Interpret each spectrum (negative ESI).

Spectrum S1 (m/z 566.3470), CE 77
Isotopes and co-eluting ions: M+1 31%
61.9884:3; 78.9590:28 O3P-; 152.9961:3; 168.0434:4; 224.0694:11 C7H15NO5P-; 242.0803:2; 267.2330:2; 269.2488:100 C17H33O2-; 494.3242:21 C24H49NO7P- (C3H4O2 lost); 494.3631:3
What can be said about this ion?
A weak lead: PC 19:0;O, C27H54NO9P, [M-H]-. Retention time: 3.9 min.

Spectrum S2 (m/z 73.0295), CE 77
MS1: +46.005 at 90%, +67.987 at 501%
40.8861:1; 44.9982:7 CHO2- (C2H4 lost); 48.4202:1; 49.8170:1; 53.2936:1; 73.0295:100 precursor
What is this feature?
Composition C3H5O2-; not identified further. This scan alone may not settle the call. Retention time: 3.8 min.
Candidates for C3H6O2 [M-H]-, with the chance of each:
- 0.26 propionate, CCC(=O)O
- 0.74 other

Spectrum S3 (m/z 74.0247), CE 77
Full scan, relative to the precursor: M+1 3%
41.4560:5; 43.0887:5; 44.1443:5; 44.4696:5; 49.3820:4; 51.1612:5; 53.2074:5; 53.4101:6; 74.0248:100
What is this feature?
Composition C2H4NO2-; not identified further. This scan alone may not settle the call. Retention time: 3.8 min.

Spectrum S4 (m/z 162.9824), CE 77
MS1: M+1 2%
50.0037:3; 61.9884:25; 65.9986:2; 68.0255:3; 117.0459:3; 118.9927:100 C2F5- (CO2 lost); 119.0252:3; 119.0502:5; 133.0410:8; 136.0406:3; 145.0410:2
What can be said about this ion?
Best ion formula, uncertain: C3F5O2-. Retention time: 3.8 min.

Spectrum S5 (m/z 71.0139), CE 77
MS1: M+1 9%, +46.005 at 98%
41.0032:7 C2HO- (CH2O lost); 41.9986:3; 43.0189:3 C2H3O- (CO lost); 48.4329:1; 49.5469:2; 52.6784:1; 53.0034:2 C3HO- (H2O lost); 53.2918:1; 68.1606:2; 71.0139:100 precursor
Which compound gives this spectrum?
Composition C3H3O2-; not identified further. Possibly formed in the source. Retention time: 3.9 min.

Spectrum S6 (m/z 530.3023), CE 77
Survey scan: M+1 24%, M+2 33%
78.9591:19; 152.9961:2; 168.0431:3; 224.0693:8; 242.0801:2; 253.2174:4 C16H29O2-; 255.2331:100 C16H31O2-; 480.3095:22
Which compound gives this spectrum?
Likely the lipid LPC 16:0 (C24H50NO7P, [M+Cl]-). Retention time: 3.9 min.

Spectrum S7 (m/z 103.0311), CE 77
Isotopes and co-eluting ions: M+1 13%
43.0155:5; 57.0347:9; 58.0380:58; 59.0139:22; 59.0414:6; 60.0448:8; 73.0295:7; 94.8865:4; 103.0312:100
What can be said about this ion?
Composition C4H5O3-; not identified further. What was isolated is the M+2 isotope of that ion. Retention time: 4.0 min.

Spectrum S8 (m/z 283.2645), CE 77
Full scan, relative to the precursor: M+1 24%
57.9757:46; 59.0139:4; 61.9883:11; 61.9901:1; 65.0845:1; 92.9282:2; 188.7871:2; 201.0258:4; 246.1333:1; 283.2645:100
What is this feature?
Composition C18H35O2-; not identified further. Retention time: 3.8 min.

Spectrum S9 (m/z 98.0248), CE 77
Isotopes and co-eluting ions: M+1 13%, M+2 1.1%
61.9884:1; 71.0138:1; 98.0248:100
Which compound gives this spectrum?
Best ion formula, uncertain: C4H4NO2-. Retention time: 4.0 min.

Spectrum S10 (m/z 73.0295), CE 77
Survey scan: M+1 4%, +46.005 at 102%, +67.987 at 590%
40.0991:1; 43.6508:1; 44.9983:7 CHO2- (C2H4 lost); 71.0699:1; 73.0295:100 precursor
Best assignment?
Composition C3H5O2-; not identified further. Retention time: 3.9 min.

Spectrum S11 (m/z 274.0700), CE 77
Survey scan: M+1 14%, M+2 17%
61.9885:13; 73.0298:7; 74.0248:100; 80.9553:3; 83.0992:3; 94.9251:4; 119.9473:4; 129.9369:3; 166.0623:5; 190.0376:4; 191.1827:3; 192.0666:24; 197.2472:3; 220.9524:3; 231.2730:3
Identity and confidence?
Small ions: 74.0248 C2H4NO2-, 73.0298 C3H5O2-. Commonly read as 74.0248 (glycinate), though other structures fit. Tentative formulas, best first: C12H11F3NO3- (51% of fragment height); C7H17NO8P- (39% of fragment height). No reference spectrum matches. Retention time: 3.8 min.

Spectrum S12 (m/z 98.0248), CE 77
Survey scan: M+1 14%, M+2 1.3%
61.9884:1; 71.0142:1 C3H3O2- (HCN lost); 98.0248:100 precursor
Identity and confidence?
Composition C4H4NO2-; not identified further. Retention time: 3.9 min.

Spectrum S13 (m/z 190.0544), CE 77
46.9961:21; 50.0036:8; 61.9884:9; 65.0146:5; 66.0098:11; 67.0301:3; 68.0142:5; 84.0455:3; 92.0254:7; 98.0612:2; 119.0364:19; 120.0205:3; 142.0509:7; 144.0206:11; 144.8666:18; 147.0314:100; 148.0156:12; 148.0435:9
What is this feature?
Composition C7H12NO3S-; not identified further. The spectrum may be mixed. Retention time: 4.0 min.

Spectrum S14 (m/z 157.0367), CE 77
41.9986:62 CNO- cyanate; 59.0139:66 C2H3O2- (C2H2N4O lost); 61.9884:4; 71.0252:7 C2H3N2O- (C2H2N2O2 lost); 97.0044:46 C3HN2O2- (CH4N2O lost); 109.0411:5; 112.9226:100; 114.0310:39 C3H4N3O2- (HNCO lost); 140.0103:3; 157.0369:8 precursor
What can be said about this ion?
[M-H]- of C4H6N4O3, probably Allantoin, NC(=O)NC1N=C(O)N=C1O. The spectrum may be mixed. Retention time: 3.8 min.
Candidates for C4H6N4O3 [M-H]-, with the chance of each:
- 0.71 Allantoin, NC(=O)NC1N=C(O)N=C1O
- 0.08 (5-hydroxy-2-oxo-1H-imidazol-3-yl)urea, NC(=O)Nn1cc(O)[nH]c1=O
- 0.04 (4-hydroxy-2-oxo-1H-imidazol-3-yl)urea, NC(=O)Nn1c(O)c[nH]c1=O
- 0.03 6-amino-5-hydroxyimino-1,3-diazinane-2,4-dione, NC1NC(=O)NC(=O)C1=NO
- 0.14 other

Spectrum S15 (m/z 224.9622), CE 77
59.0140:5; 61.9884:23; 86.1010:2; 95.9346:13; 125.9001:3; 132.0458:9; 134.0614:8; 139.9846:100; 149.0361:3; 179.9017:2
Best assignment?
Likely inorganic or metal-containing ion. Retention time: 3.9 min.

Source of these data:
Sample origin: Mus musculus
MS platform: Thermo orbitrap exploris 240
Genotype: control (empty vector)
Time: 2 h
Treatment: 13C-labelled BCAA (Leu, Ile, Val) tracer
Material: differentiated brown adipocytes
This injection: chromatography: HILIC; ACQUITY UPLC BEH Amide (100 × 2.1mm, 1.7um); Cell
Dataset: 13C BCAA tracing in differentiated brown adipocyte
